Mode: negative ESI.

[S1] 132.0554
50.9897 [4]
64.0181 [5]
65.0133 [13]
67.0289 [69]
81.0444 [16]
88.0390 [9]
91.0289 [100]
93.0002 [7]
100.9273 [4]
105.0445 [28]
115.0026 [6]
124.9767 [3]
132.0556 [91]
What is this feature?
Losses from the precursor: HCN to 105.0445. Low-mass fragments fit 105.0445 C6H5N2-, 91.0289 C5H3N2-, 64.0181 C4H2N-. Formula: undetermined. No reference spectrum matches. Observed at 891 s. CE 35.

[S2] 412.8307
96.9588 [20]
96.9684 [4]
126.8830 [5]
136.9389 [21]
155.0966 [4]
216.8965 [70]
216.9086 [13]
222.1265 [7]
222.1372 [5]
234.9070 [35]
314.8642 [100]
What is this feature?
Likely inorganic or metal-containing ion. Observed at 892 s. CE 35.

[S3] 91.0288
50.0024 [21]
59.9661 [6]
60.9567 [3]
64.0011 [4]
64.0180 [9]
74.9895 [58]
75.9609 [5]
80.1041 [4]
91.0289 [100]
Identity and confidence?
Low-mass fragments fit 64.0180 C4H2N-. Formula: undetermined. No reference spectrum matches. The spectrum may be mixed. Observed at 892 s. CE 35.

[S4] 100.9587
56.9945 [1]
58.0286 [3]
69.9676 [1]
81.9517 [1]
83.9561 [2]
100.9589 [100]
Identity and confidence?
Likely inorganic or metal-containing ion. A better scan would help confirm this. The spectrum may be mixed. Observed at 892 s. CE 35.

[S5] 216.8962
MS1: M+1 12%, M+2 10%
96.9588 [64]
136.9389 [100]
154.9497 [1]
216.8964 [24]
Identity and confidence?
Likely inorganic or metal-containing ion. Observed at 895 s. CE 35.

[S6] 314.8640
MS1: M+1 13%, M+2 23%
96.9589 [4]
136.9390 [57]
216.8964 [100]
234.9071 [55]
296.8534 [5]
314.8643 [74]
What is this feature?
Likely inorganic or metal-containing ion. Observed at 895 s. CE 35.

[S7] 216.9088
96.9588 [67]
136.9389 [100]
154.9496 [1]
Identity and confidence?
Likely inorganic or metal-containing ion. The spectrum may be mixed. Observed at 896 s. CE 35.

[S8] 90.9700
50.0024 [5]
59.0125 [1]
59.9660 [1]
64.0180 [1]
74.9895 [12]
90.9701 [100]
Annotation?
Formula: undetermined. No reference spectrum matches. Observed at 897 s. CE 35.

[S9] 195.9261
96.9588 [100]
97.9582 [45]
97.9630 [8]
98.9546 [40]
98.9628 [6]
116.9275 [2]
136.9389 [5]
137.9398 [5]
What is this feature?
Likely inorganic or metal-containing ion. Observed at 897 s. CE 35.

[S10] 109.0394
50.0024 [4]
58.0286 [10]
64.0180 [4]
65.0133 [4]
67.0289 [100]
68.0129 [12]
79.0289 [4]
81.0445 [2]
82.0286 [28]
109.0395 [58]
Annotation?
Losses from the precursor: HCN to 82.0286, C2H2O to 67.0289. Low-mass fragments fit 82.0286 C4H4NO-, 68.0129 C3H2NO-, 67.0289 C3H3N2-. Formula: undetermined. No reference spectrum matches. Observed at 898 s. CE 35.

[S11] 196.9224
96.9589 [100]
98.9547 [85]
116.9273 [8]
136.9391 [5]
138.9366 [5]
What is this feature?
Likely inorganic or metal-containing ion. Observed at 901 s. CE 35.

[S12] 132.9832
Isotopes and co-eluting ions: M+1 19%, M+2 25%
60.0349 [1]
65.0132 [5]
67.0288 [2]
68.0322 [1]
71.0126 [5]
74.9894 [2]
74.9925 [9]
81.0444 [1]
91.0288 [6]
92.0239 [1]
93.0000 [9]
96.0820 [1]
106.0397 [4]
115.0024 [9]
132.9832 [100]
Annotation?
Low-mass fragments fit 71.0126 C3H3O2-. Formula: undetermined. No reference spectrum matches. Observed at 903 s. CE 35.

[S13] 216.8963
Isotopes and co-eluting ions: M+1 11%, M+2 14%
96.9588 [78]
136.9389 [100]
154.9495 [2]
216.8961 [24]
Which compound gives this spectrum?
Likely inorganic or metal-containing ion. Observed at 906 s. CE 35.

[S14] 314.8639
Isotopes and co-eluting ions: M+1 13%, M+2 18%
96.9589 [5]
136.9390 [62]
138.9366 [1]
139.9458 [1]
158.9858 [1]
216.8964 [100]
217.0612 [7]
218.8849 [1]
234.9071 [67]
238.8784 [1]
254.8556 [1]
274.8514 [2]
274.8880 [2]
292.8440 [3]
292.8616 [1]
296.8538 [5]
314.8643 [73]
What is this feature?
Likely inorganic or metal-containing ion. Observed at 907 s. CE 35.

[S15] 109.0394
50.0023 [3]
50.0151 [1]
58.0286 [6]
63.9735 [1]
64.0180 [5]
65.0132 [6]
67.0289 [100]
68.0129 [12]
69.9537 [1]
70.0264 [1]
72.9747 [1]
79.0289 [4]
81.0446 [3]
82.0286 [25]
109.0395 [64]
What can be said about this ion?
Losses from the precursor: HCN to 82.0286, C2H2O to 67.0289. Low-mass fragments fit 82.0286 C4H4NO-, 68.0129 C3H2NO-, 67.0289 C3H3N2-, 64.0180 C4H2N-. Formula: undetermined. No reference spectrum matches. Observed at 909 s. CE 35.

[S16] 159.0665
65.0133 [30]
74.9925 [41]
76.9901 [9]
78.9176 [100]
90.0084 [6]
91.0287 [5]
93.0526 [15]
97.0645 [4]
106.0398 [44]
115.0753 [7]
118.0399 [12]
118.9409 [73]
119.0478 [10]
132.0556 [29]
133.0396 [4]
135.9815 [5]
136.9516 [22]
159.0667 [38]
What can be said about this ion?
Tentative composition C8H7N4-. The call may need more than this one scan. Some main peaks are unassigned, so the spectrum may be mixed. Observed at 911 s. CE 35.

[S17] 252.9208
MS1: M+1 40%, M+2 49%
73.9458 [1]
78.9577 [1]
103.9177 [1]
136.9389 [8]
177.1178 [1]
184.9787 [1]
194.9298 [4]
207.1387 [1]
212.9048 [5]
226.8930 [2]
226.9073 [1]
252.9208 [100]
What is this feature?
Likely inorganic or metal-containing ion. Observed at 911 s. CE 35.

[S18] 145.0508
50.9164 [8]
77.0132 [13] (C4HN2- (C3H4N2 lost))
89.0465 [8]
100.9246 [9]
101.0592 [11]
102.0548 [11]
109.9960 [8]
118.0399 [100] (C6H4N3- (HCN lost))
145.0510 [46] (precursor)
Identity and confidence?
C7H5N4-; most likely C7H6N4 as [M-H]-. No structure assigned. A better scan would help confirm this. Observed at 912 s. CE 35.

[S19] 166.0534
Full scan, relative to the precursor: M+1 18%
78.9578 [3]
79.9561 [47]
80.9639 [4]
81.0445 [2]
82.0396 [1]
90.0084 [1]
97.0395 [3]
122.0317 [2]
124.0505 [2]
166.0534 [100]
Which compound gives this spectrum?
Formula: undetermined. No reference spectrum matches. Observed at 912 s. CE 35.

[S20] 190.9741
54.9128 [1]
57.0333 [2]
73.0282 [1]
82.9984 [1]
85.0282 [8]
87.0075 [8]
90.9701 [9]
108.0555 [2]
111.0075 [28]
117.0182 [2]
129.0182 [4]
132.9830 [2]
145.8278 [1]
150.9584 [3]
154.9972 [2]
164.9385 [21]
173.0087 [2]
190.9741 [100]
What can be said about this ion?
Losses from the precursor: HPO3 to 111.0075. Low-mass fragments fit 111.0075 C5H3O3-, 87.0075 C3H3O3-. Formula: undetermined. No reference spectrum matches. The spectrum may be mixed. Observed at 913 s. CE 35.

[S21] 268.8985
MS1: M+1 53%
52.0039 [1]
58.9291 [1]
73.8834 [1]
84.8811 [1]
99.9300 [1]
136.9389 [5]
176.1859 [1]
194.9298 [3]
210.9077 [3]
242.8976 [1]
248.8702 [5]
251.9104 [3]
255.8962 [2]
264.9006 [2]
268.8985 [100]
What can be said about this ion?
Likely inorganic or metal-containing ion. Observed at 914 s. CE 35.

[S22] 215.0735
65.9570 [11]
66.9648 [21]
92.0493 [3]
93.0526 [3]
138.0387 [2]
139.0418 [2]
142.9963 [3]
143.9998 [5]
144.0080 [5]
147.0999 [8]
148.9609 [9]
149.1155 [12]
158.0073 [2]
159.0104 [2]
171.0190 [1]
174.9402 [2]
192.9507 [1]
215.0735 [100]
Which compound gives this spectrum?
Losses from the precursor: C4H8 to 159.0104. Formula: undetermined. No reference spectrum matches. Observed at 914 s. CE 35.

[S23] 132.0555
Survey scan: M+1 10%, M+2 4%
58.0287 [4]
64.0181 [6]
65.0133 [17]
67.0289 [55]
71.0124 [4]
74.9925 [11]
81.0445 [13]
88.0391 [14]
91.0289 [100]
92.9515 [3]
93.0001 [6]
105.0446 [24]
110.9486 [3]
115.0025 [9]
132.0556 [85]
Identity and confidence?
Losses from the precursor: HCN to 105.0446. Low-mass fragments fit 105.0446 C6H5N2-, 91.0289 C5H3N2-, 64.0181 C4H2N-. Formula: undetermined. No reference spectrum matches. Observed at 915 s. CE 35.

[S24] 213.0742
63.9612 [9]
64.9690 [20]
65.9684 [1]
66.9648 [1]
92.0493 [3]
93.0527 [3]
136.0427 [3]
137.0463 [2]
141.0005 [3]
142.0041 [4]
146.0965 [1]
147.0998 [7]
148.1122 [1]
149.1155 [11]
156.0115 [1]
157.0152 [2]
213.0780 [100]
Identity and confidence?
Low-mass fragments fit 92.0493 C6H6N-. Formula: undetermined. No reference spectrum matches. The spectrum may be mixed. Observed at 916 s. CE 35.

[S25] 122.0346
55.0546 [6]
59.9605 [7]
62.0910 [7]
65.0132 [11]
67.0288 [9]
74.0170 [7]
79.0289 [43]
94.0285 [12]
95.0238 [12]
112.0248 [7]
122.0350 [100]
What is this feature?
Losses from the precursor: HCN to 95.0238, HNCO to 79.0289. Low-mass fragments fit 95.0238 C4H3N2O-, 79.0289 C4H3N2-, 67.0288 C3H3N2-, 55.0546 C4H7-. Formula: undetermined. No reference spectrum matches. Observed at 919 s. CE 35.

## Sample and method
Instrument: Q Exactive
Dose: 90 nM
Method: HILIC negative mode DDA
Time: 96 hours
Latitude and longitude as deposited: 48.15 N, 123.01 W
Material: marine particulate matter on filter
Treatment: 13C7,15N-labelled homarine
Setting: Puget Sound seawater, 8 m depth, summer
Dataset: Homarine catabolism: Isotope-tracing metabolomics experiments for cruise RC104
